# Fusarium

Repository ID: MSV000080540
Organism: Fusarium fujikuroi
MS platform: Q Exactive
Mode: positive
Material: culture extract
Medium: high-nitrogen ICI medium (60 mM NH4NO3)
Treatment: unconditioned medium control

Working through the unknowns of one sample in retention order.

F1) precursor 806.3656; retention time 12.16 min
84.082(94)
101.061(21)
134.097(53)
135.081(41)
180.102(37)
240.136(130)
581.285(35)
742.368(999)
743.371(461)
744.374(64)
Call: Fragments with one fitting formula: 134.097 C9H12N+, 84.082 C5H10N+.

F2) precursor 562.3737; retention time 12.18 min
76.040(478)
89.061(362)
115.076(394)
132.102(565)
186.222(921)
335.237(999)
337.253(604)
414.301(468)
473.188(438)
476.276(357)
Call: Fragments with one fitting formula: 89.061 C4H9O2+, 76.040 C2H6NO2+. Commonly read as 89.061 (polyethylene glycol unit), though other structures fit.

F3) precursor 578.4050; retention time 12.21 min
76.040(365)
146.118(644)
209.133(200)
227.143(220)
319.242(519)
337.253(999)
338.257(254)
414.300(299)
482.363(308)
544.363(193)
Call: Ion C33H56NO7+, likely [M+H]+ of C33H55NO7; structure open.
